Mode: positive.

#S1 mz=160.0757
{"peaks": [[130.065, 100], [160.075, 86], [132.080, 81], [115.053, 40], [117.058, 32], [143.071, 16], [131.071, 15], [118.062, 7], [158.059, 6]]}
[M+H]+ of C10H9NO; best candidate, uncertain: quinolin-4-ylmethanol, OCc1ccnc2ccccc12. Retention 0.4 min.
Candidates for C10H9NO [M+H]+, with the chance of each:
quinolin-4-ylmethanol, OCc1ccnc2ccccc12: 59%
something else: 41%
Peaks:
115.053 C9H7+
117.058 C8H7N+•
130.065 C9H8N+
132.080 C9H10N+
160.075 C10H10NO+ precursor

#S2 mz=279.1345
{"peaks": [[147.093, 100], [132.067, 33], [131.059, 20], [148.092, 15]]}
Composition C14H19N2O4+; not identified further. This scan alone may not settle the call. Much of the strong signal is not assigned to this ion. Retention 1.6 min.

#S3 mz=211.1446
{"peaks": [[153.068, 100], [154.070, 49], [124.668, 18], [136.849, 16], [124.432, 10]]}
Likely formula C11H18N2O2 ([M+H]+, ion C11H19N2O2+). Much of the strong signal is not assigned to this ion. Retention 1.7 min.

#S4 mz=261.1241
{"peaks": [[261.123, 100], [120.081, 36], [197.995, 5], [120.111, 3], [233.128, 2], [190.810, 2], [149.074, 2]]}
Likely formula C14H16N2O3 ([M+H]+, ion C14H17N2O3+). Retention 1.8 min.
Candidates, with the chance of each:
cyclo(Phe-4-Hyp), O=C1C(Cc2ccccc2)N=C(O)C2CC(O)CN12 as [M+H]+: 22%
NC(Cc1ccccc1)C(=O)N1CC(O)CC1C(=O)O as [M+H-H2O]+: 5%
something else: 73%
Peaks:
120.081 C8H10N+
233.128 C13H17N2O2+
261.123 C14H17N2O3+ precursor

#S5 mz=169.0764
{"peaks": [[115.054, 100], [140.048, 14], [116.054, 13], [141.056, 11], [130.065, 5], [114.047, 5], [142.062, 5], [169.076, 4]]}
[M+H]+ of C11H8N2; best candidate, uncertain: Norharman, c1ccc2c(c1)[nH]c1cnccc12. Likely class: Indoles and derivatives. Retention 1.8 min.
Candidates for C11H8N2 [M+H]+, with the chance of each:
Norharman, c1ccc2c(c1)[nH]c1cnccc12: 59%
5-Carboline, c1ccc2c(c1)[nH]c1ccncc12: 5%
something else: 36%
Peaks:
115.054 C9H7+
130.065 C9H8N+
140.048 C10H6N+
169.076 C11H9N2+ precursor

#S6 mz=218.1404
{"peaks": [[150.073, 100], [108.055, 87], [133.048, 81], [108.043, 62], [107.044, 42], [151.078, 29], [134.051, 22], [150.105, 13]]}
Likely formula C11H15N5 ([M+H]+, ion C11H16N5+). Much of the strong signal is not assigned to this ion. Retention 2.0 min.

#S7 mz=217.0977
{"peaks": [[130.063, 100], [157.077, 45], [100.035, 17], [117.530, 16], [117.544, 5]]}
Composition C12H13N2O2+; not identified further. This scan alone may not settle the call. Much of the strong signal is not assigned to this ion. Retention 2.1 min.

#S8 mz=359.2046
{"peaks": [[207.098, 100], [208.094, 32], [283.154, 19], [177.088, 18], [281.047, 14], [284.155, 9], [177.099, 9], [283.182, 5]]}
Tentative composition C14H27N6O5+. Likely class: Organonitrogen compounds. Retention 2.8 min.
Candidates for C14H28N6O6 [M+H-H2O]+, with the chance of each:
COCN(CO)c1nc(N(COC)COC)nc(N(COC)COC)n1: 30%
something else: 70%
Peaks:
177.099 C5H13N4O3+
207.098 C7H15N2O5+
208.094 C9H12N4O2+•
283.154 C13H21N3O4+•

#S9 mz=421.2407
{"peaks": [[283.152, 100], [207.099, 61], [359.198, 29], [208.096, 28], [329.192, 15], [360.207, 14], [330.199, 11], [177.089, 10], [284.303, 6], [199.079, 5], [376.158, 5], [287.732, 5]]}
Likely COCOCN(COC)c1nc(N(COC)COC)nc(N(COC)COC)n1 (C16H32N6O7, [M+H]+). Likely class: Organonitrogen compounds. Retention 2.9 min.
Candidates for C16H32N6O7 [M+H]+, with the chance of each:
COCOCN(COC)c1nc(N(COC)COC)nc(N(COC)COC)n1: 72%
something else: 28%
Peaks:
177.089 C7H9N6+
207.099 C8H11N6O+
208.096 C11H14NO3+
329.192 C13H25N6O4+
330.199 C10H28N5O7+

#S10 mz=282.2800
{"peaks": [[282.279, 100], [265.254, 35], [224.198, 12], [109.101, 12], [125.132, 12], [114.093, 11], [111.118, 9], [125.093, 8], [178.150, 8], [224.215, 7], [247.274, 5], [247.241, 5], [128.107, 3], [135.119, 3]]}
Composition C18H36NO+; not identified further. Retention 5.2 min.

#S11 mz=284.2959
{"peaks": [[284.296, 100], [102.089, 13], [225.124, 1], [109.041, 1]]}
Composition C18H38NO+; not identified further. Retention 5.7 min.

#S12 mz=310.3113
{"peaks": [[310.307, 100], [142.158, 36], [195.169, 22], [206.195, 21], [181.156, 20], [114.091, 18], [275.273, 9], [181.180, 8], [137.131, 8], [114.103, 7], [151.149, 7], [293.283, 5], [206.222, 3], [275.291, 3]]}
Neutral losses: NH3 to 293.283, H2O + NH3 to 275.273. Fragments with one fitting formula: 142.158 C9H20N+. Retention 5.7 min.

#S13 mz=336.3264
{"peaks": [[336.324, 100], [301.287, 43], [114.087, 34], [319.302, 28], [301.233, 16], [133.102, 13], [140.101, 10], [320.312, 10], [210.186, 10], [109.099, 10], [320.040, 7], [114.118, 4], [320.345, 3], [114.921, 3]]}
Tentatively the lipid FA 22:2 amide (C22H41NO, [M+H]+). Retention 5.7 min.

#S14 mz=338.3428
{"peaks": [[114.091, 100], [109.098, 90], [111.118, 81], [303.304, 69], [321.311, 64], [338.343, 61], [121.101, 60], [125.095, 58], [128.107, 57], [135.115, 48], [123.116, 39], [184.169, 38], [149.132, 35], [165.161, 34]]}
Tentatively the lipid FA 22:1 amide (C22H43NO, [M+H]+). Retention 6.1 min.
Peaks:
114.091 C6H12NO+
121.101 C9H13+
123.116 C9H15+
125.095 C8H13O+
128.107 C7H14NO+
149.132 C11H17+
184.169 C11H22NO+
303.304 C22H39+
338.343 C22H44NO+ precursor

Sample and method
Sample origin: Salinispora fenicalii
Instrument: 6520 Quadrupole Time-of-Flight LC/MS
Run details: time: day 12; setting: isolation site: Palau; strain: CNR_942; extract: ethyl acetate; medium: A1 medium
Title: Salinispora chemotyping project
